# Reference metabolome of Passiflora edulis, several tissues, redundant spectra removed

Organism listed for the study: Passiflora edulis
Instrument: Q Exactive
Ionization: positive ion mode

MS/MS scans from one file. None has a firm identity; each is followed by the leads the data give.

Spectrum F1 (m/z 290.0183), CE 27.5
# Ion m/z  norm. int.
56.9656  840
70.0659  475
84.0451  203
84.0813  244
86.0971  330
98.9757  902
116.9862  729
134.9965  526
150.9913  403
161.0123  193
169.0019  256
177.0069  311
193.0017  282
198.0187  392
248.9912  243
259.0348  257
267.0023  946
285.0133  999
Likely calcium adduct ion: CaC8H12NO8+. Estimated probability 0.54.

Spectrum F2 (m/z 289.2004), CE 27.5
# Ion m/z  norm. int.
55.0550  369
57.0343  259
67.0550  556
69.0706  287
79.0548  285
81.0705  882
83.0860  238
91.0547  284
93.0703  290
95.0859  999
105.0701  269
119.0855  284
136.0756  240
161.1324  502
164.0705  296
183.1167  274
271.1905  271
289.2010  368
C15H29O5+; most likely C15H28O5 as [M+H]+. No structure assigned. Estimated probability 0.82.
Peaks: m/z 55.0550 C4H7+; m/z 57.0343 C3H5O+; m/z 67.0550 C5H7+; m/z 69.0706 C5H9+; m/z 79.0548 C6H7+; m/z 81.0705 C6H9+; m/z 83.0860 C6H11+; m/z 91.0547 C7H7+ (loss of C8H22O5); m/z 93.0703 C7H9+ (loss of C8H20O5); m/z 95.0859 C7H11+ (loss of C8H18O5); m/z 105.0701 C8H9+ (loss of C7H20O5); m/z 119.0855 C9H11+ (loss of C6H18O5); m/z 161.1324 C12H17+ (loss of C3H12O5); m/z 271.1905 C15H27O4+ (loss of H2O); m/z 289.2010 C15H29O5+ precursor

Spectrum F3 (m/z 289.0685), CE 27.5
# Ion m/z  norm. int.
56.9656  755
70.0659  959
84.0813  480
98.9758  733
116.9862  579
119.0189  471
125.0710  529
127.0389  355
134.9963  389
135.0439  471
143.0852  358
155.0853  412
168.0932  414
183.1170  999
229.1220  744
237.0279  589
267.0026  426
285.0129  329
Fragments with one fitting formula: 127.0389 C6H7O3+, 125.0710 C6H9N2O+, 84.0813 C5H10N+. Often a marker: 84.0813 (lysine or pipecolate immonium); isomers are possible.

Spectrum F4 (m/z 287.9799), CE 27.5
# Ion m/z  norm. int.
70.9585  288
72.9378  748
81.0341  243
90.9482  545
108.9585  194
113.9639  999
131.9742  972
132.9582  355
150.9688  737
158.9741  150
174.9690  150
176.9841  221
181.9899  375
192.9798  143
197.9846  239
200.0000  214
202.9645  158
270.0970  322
Reads as inorganic or metal-containing ion. Estimated probability 0.80.

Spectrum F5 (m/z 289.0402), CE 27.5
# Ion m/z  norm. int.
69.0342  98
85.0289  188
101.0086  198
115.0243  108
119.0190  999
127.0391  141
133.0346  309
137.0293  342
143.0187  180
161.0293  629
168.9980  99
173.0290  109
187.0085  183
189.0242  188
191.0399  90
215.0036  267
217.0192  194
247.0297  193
Neutral losses: C2H2O to 247.0297. Fragments with one fitting formula: 85.0289 C4H5O2+.

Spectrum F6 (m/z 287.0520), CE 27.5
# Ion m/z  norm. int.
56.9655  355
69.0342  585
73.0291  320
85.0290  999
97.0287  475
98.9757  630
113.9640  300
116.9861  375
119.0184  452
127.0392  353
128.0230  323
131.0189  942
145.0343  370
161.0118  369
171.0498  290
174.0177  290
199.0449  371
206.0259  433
Fragments with one fitting formula: 127.0392 C6H7O3+, 97.0287 C5H5O2+, 85.0290 C4H5O2+.

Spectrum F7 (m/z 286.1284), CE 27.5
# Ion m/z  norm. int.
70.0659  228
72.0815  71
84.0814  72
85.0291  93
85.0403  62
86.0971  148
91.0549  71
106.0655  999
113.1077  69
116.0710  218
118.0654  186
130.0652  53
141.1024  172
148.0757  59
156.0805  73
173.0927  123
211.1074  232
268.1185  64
Tentative composition C13H20NO6+. Estimated probability 0.82.
Peaks: m/z 70.0659 C4H8N+; m/z 72.0815 C4H10N+; m/z 84.0814 C5H10N+; m/z 85.0291 C4H5O2+; m/z 86.0971 C5H12N+; m/z 91.0549 C7H7+ (loss of C6H13NO6); m/z 106.0655 C7H8N+ (loss of C6H12O6); m/z 116.0710 C5H10NO2+ (loss of C8H10O4); m/z 118.0654 C8H8N+ (loss of C5H12O6); m/z 130.0652 C9H8N+ (loss of C4H12O6); m/z 148.0757 C9H10NO+ (loss of C4H10O5); m/z 156.0805 C11H10N+ (loss of C2H10O6); m/z 268.1185 C13H18NO5+ (loss of H2O)

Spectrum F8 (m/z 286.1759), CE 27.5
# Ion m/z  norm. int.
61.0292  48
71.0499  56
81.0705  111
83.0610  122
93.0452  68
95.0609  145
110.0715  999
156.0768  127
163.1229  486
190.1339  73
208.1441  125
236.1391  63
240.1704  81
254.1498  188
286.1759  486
C13H24N3O4+; most likely C13H23N3O4 as [M+H]+. No structure assigned. Estimated probability 0.80.
Peaks: m/z 61.0292 C2H5O2+; m/z 71.0499 C4H7O+; m/z 81.0705 C6H9+; m/z 83.0610 C4H7N2+; m/z 93.0452 C5H5N2+ (loss of C8H19NO4); m/z 95.0609 C5H7N2+ (loss of C8H17NO4); m/z 110.0715 C5H8N3+ (loss of C8H16O4); m/z 156.0768 C6H10N3O2+ (loss of C7H14O2); m/z 163.1229 C10H15N2+ (loss of C3H9NO4); m/z 190.1339 C11H16N3+ (loss of C2H8O4); m/z 208.1441 C11H18N3O+ (loss of C2H6O3); m/z 236.1391 C12H18N3O2+ (loss of CH6O2); m/z 240.1704 C12H22N3O2+ (loss of CH2O2); m/z 254.1498 C12H20N3O3+ (loss of CH4O); m/z 286.1759 C13H24N3O4+ precursor

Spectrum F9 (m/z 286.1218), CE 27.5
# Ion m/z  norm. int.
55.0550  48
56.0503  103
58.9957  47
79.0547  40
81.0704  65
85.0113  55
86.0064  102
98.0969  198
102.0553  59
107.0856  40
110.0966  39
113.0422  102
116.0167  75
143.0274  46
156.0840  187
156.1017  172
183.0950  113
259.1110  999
Neutral losses: HCN to 259.1110. Formula candidates: C12H20N3O3S+, score 0.69. If right, neutral C12H19N3O3S, [M+H]+. Under C12H20N3O3S+: peaks explained: 259.1110 C11H19N2O3S+, 183.0950 C9H15N2S+, 156.1017 C8H14NO2+, 156.0840 C8H14NS+, 143.0274 C5H7N2OS+, 116.0167 C4H6NOS+, 113.0422 C6H9S+, 107.0856 C8H11+, 102.0553 C4H8NO2+, 98.0969 C6H12N+, 86.0064 C3H4NS+, 85.0113 C4H5S+, 81.0704 C6H9+, 79.0547 C6H7+, 58.9957 C2H3S+, 56.0503 C3H6N+, 55.0550 C4H7+.

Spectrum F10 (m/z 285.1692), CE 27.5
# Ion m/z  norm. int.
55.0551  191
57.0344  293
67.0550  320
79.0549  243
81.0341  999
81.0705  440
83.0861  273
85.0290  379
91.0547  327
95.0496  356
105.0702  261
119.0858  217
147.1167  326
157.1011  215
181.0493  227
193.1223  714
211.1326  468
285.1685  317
C15H25O5+; most likely C15H24O5 as [M+H]+. No structure assigned. Likely class: Fatty Acyls. Estimated probability 0.73.
Peaks: m/z 55.0551 C4H7+; m/z 57.0344 C3H5O+; m/z 67.0550 C5H7+; m/z 79.0549 C6H7+; m/z 81.0341 C5H5O+; m/z 81.0705 C6H9+; m/z 83.0861 C6H11+; m/z 85.0290 C4H5O2+; m/z 91.0547 C7H7+ (loss of C8H18O5); m/z 95.0496 C6H7O+ (loss of C9H18O4); m/z 105.0702 C8H9+ (loss of C7H16O5); m/z 119.0858 C9H11+ (loss of C6H14O5); m/z 147.1167 C11H15+ (loss of C4H10O5); m/z 157.1011 C12H13+ (loss of C3H12O5); m/z 193.1223 C12H17O2+ (loss of C3H8O3); m/z 211.1326 C12H19O3+ (loss of C3H6O2); m/z 285.1685 C15H25O5+ precursor
Structure candidates for C15H24O5 [M+H]+, most likely first: O=C(CCCCCCCc1ccco1)OCC(O)CO (in silico) 11%; CCC=CCC1C(=O)CCC1CC(=O)OCC(O)CO 10%; other 79%

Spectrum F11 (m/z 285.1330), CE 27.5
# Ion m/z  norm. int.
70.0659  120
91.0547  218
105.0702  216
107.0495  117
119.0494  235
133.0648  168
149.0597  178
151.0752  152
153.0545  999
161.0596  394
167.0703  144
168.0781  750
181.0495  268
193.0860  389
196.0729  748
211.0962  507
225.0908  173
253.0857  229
Neutral losses: C6H12O6 to 105.0702. Fragments with one fitting formula: 153.0545 C8H9O3+, 133.0648 C9H9O+, 107.0495 C7H7O+, 105.0702 C8H9+, 91.0547 C7H7+. Often a marker: 91.0547 (benzyl or tropylium); isomers are possible.

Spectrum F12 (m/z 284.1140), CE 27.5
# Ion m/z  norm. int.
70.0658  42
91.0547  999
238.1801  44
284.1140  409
Tentative composition C14H14N5O2+. Estimated probability 0.51.
Peaks: m/z 70.0658 C4H8N+; m/z 91.0547 C7H7+ (loss of C7H7N5O2); m/z 284.1140 C14H14N5O2+ precursor
Structure candidates for C14H13N5O2 [M+H]+, most likely first: N-(6-phenylmethoxy-7H-purin-2-yl)acetamide, CC(=O)Nc1nc(OCc2ccccc2)c2[nH]cnc2n1 14%; other 86%

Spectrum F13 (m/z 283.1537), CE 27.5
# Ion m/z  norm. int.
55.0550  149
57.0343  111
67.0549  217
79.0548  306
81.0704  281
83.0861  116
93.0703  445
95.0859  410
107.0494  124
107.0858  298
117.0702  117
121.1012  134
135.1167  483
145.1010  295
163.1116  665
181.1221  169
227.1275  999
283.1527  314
C15H23O5+; most likely C15H22O5 as [M+H]+. No structure assigned. Estimated probability 0.81.
Peaks: m/z 55.0550 C4H7+; m/z 57.0343 C3H5O+; m/z 67.0549 C5H7+; m/z 79.0548 C6H7+; m/z 81.0704 C6H9+; m/z 83.0861 C6H11+; m/z 93.0703 C7H9+ (loss of C8H14O5); m/z 95.0859 C7H11+ (loss of C8H12O5); m/z 107.0494 C7H7O+ (loss of C8H16O4); m/z 107.0858 C8H11+ (loss of C7H12O5); m/z 117.0702 C9H9+ (loss of C6H14O5); m/z 121.1012 C9H13+ (loss of C6H10O5); m/z 135.1167 C10H15+ (loss of C5H8O5); m/z 145.1010 C11H13+ (loss of C4H10O5); m/z 163.1116 C11H15O+ (loss of C4H8O4); m/z 181.1221 C11H17O2+ (loss of C4H6O3); m/z 227.1275 C12H19O4+ (loss of C3H4O); m/z 283.1527 C15H23O5+ precursor

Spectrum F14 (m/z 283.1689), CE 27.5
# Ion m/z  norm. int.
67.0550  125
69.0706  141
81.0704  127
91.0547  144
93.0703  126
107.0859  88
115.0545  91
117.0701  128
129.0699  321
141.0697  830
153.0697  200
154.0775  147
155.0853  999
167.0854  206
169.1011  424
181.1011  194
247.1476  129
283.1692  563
Tentatively the lipid FA 19:7;O (C19H24O3, [M+H-H2O]+). Estimated probability 0.51.
Peaks: m/z 67.0550 C5H7+; m/z 69.0706 C5H9+; m/z 81.0704 C6H9+; m/z 91.0547 C7H7+ (loss of C12H16O2); m/z 93.0703 C7H9+ (loss of C12H14O2); m/z 107.0859 C8H11+ (loss of C11H12O2); m/z 115.0545 C9H7+ (loss of C10H16O2); m/z 117.0701 C9H9+ (loss of C10H14O2); m/z 129.0699 C10H9+ (loss of C9H14O2); m/z 141.0697 C11H9+ (loss of C8H14O2); m/z 153.0697 C12H9+ (loss of C7H14O2); m/z 154.0775 C12H10+•; m/z 155.0853 C12H11+ (loss of C7H12O2); m/z 167.0854 C13H11+ (loss of C6H12O2); m/z 169.1011 C13H13+ (loss of C6H10O2); m/z 181.1011 C14H13+ (loss of C5H10O2); m/z 247.1476 C19H19+ (loss of 2 H2O); m/z 283.1692 C19H23O2+ precursor

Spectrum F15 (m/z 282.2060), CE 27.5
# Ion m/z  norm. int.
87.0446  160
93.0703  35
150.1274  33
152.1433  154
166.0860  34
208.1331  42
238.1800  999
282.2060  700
Tentative composition C16H28NO3+. Estimated probability 0.79.
Peaks: m/z 87.0446 C4H7O2+ (loss of C12H21NO); m/z 152.1433 C10H18N+ (loss of C6H10O3); m/z 208.1331 C12H18NO2+ (loss of C4H10O); m/z 238.1800 C14H24NO2+ (loss of C2H4O); m/z 282.2060 C16H28NO3+ precursor

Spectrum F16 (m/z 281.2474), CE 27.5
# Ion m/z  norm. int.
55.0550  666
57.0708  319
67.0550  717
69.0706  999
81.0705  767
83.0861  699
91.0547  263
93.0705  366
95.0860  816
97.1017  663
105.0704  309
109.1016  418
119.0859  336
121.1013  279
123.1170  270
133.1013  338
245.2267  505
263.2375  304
The ion is C18H33O2+. Estimated probability 1.00.
Peaks: m/z 55.0550 C4H7+; m/z 57.0708 C4H9+; m/z 67.0550 C5H7+; m/z 69.0706 C5H9+; m/z 81.0705 C6H9+; m/z 83.0861 C6H11+ (loss of C12H22O2); m/z 91.0547 C7H7+ (loss of C11H26O2); m/z 93.0705 C7H9+ (loss of C11H24O2); m/z 95.0860 C7H11+ (loss of C11H22O2); m/z 97.1017 C7H13+ (loss of C11H20O2); m/z 105.0704 C8H9+ (loss of C10H24O2); m/z 109.1016 C8H13+ (loss of C10H20O2); m/z 119.0859 C9H11+ (loss of C9H22O2); m/z 121.1013 C9H13+ (loss of C9H20O2); m/z 123.1170 C9H15+ (loss of C9H18O2); m/z 133.1013 C10H13+ (loss of C8H20O2); m/z 245.2267 C18H29+ (loss of 2 H2O); m/z 263.2375 C18H31O+ (loss of H2O)

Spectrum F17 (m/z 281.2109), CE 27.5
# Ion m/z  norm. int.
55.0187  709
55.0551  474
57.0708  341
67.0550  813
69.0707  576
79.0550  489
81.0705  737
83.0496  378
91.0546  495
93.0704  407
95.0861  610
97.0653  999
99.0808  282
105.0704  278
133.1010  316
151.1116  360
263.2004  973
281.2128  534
C17H29O3+; most likely C17H28O3 as [M+H]+. No structure assigned. Estimated probability 0.87.
Peaks: m/z 55.0187 C3H3O+; m/z 55.0551 C4H7+; m/z 57.0708 C4H9+; m/z 67.0550 C5H7+; m/z 69.0707 C5H9+; m/z 79.0550 C6H7+; m/z 81.0705 C6H9+; m/z 83.0496 C5H7O+ (loss of C12H22O2); m/z 91.0546 C7H7+ (loss of C10H22O3); m/z 93.0704 C7H9+ (loss of C10H20O3); m/z 95.0861 C7H11+ (loss of C10H18O3); m/z 97.0653 C6H9O+ (loss of C11H20O2); m/z 99.0808 C6H11O+ (loss of C11H18O2); m/z 105.0704 C8H9+ (loss of C9H20O3); m/z 133.1010 C10H13+ (loss of C7H16O3); m/z 151.1116 C10H15O+ (loss of C7H14O2); m/z 263.2004 C17H27O2+ (loss of H2O); m/z 281.2128 C17H29O3+ precursor
Structure candidates for C17H28O3 [M+H]+, most likely first: 5-Pentyl-2-furanoctanoic acid, CCCCCc1ccc(CCCCCCCC(=O)O)o1 34%; other 66%

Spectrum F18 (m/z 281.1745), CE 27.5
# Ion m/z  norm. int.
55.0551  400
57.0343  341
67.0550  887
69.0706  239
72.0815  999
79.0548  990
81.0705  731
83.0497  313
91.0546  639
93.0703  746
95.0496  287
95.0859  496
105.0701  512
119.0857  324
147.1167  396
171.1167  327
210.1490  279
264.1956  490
The ion is C16H25O4+. Estimated probability 1.00.
Peaks: m/z 55.0551 C4H7+; m/z 57.0343 C3H5O+; m/z 67.0550 C5H7+; m/z 69.0706 C5H9+; m/z 79.0548 C6H7+; m/z 81.0705 C6H9+; m/z 83.0497 C5H7O+ (loss of C11H18O3); m/z 91.0546 C7H7+ (loss of C9H18O4); m/z 93.0703 C7H9+ (loss of C9H16O4); m/z 95.0496 C6H7O+ (loss of C10H18O3); m/z 95.0859 C7H11+ (loss of C9H14O4); m/z 105.0701 C8H9+ (loss of C8H16O4); m/z 119.0857 C9H11+ (loss of C7H14O4); m/z 147.1167 C11H15+ (loss of C5H10O4); m/z 171.1167 C13H15+ (loss of C3H10O4)

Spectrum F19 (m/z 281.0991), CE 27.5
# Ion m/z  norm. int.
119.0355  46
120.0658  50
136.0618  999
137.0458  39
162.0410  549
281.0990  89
[M+H]+ of C10H12N6O4; best candidate, uncertain: 3-hydroxy-2-(7H-purin-6-ylcarbamoylamino)butanoic acid, CC(O)C(NC(=O)Nc1ncnc2nc[nH]c12)C(=O)O. Estimated probability 0.66.
Peaks: m/z 119.0355 C5H3N4+ (loss of C5H10N2O4); m/z 120.0658 C4H10NO3+ (loss of C6H3N5O); m/z 136.0618 C5H6N5+ (loss of C5H7NO4); m/z 162.0410 C6H4N5O+ (loss of C4H9NO3); m/z 281.0990 C10H13N6O4+ precursor
Structure candidates for C10H12N6O4 [M+H]+, most likely first: 3-hydroxy-2-(7H-purin-6-ylcarbamoylamino)butanoic acid, CC(O)C(NC(=O)Nc1ncnc2nc[nH]c12)C(=O)O 66%; other 34%

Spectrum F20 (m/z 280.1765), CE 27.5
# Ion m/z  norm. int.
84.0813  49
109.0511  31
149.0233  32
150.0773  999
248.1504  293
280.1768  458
Tentative composition C13H22N5O2+. Estimated probability 0.58.
Peaks: m/z 84.0813 C5H10N+ (loss of C8H12N4O2); m/z 150.0773 C6H8N5+ (loss of C7H14O2); m/z 248.1504 C12H18N5O+ (loss of CH4O); m/z 280.1768 C13H22N5O2+ precursor

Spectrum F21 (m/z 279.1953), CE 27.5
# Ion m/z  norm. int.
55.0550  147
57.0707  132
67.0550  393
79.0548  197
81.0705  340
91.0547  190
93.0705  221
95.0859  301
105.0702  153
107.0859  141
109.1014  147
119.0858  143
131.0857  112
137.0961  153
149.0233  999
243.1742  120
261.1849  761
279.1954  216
The ion is C17H27O3+. Estimated probability 1.00.
Peaks: m/z 55.0550 C4H7+; m/z 57.0707 C4H9+; m/z 67.0550 C5H7+; m/z 79.0548 C6H7+; m/z 81.0705 C6H9+ (loss of C11H18O3); m/z 91.0547 C7H7+ (loss of C10H20O3); m/z 93.0705 C7H9+ (loss of C10H18O3); m/z 95.0859 C7H11+ (loss of C10H16O3); m/z 105.0702 C8H9+ (loss of C9H18O3); m/z 107.0859 C8H11+ (loss of C9H16O3); m/z 109.1014 C8H13+ (loss of C9H14O3); m/z 119.0858 C9H11+ (loss of C8H16O3); m/z 131.0857 C10H11+ (loss of C7H16O3); m/z 137.0961 C9H13O+ (loss of C8H14O2); m/z 243.1742 C17H23O+ (loss of 2 H2O); m/z 261.1849 C17H25O2+ (loss of H2O); m/z 279.1954 C17H27O3+ precursor

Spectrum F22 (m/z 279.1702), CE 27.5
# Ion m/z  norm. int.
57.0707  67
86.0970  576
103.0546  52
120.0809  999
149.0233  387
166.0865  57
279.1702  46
Tentatively H-Ile-Phe, CCC(C)C(N)C(=O)NC(Cc1ccccc1)C(=O)O or a related isomer (C15H22N2O3, [M+H]+). Likely class: Carboxylic acids and derivatives. Estimated probability 0.63.
Peaks: m/z 57.0707 C4H9+; m/z 86.0970 C5H12N+ (loss of C10H11NO3); m/z 103.0546 C8H7+ (loss of C7H16N2O3); m/z 120.0809 C8H10N+ (loss of C7H13NO3); m/z 149.0233 C8H5O3+ (loss of C7H18N2); m/z 166.0865 C9H12NO2+ (loss of C6H11NO); m/z 279.1702 C15H23N2O3+ precursor
Structure candidates for C15H22N2O3 [M+H]+, most likely first: H-Leu-Phe-OH, CC(C)CC(N)C(=O)NC(Cc1ccccc1)C(=O)O 12%; H-Phe-Leu-OH, CC(C)CC(NC(=O)C(N)Cc1ccccc1)C(=O)O 6%; H-Ile-Phe, CCC(C)C(N)C(=O)NC(Cc1ccccc1)C(=O)O 5%; Phenylalanylisoleucine, CCC(C)C(NC(=O)C(N)Cc1ccccc1)C(=O)O 3%; other 74%

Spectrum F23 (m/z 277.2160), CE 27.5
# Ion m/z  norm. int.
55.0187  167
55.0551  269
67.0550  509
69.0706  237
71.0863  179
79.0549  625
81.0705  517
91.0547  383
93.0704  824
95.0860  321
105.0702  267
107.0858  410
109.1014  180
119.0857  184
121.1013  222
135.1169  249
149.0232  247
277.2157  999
Tentatively the lipid FA 18:3;O (C18H30O3, [M+H-H2O]+). Estimated probability 0.51.
Peaks: m/z 55.0187 C3H3O+; m/z 55.0551 C4H7+; m/z 67.0550 C5H7+; m/z 69.0706 C5H9+; m/z 71.0863 C5H11+; m/z 79.0549 C6H7+ (loss of C12H22O2); m/z 81.0705 C6H9+ (loss of C12H20O2); m/z 91.0547 C7H7+ (loss of C11H22O2); m/z 93.0704 C7H9+ (loss of C11H20O2); m/z 95.0860 C7H11+ (loss of C11H18O2); m/z 105.0702 C8H9+ (loss of C10H20O2); m/z 107.0858 C8H11+ (loss of C10H18O2); m/z 109.1014 C8H13+ (loss of C10H16O2); m/z 119.0857 C9H11+ (loss of C9H18O2); m/z 121.1013 C9H13+ (loss of C9H16O2); m/z 135.1169 C10H15+ (loss of C8H14O2); m/z 277.2157 C18H29O2+ precursor

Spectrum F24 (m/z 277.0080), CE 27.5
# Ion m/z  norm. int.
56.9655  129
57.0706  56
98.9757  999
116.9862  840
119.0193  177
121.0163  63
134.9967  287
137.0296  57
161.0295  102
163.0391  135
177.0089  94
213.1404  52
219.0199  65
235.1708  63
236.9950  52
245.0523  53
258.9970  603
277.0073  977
Likely calcium adduct ion: CaC4H13O11+. Estimated probability 0.66.

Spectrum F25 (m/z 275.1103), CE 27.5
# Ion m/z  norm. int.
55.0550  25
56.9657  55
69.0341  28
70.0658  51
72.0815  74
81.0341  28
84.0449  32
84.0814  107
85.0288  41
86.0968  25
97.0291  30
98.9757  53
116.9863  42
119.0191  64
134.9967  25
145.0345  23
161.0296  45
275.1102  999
Fragments with one fitting formula: 86.0968 C5H12N+, 85.0288 C4H5O2+, 84.0814 C5H10N+, 84.0449 C4H6NO+, 81.0341 C5H5O+, 69.0341 C4H5O+. Often a marker: 86.0968 (leucine or isoleucine immonium), 84.0814 (lysine or pipecolate immonium), 84.0449 (glutamate or glutamine fragment); isomers are possible.
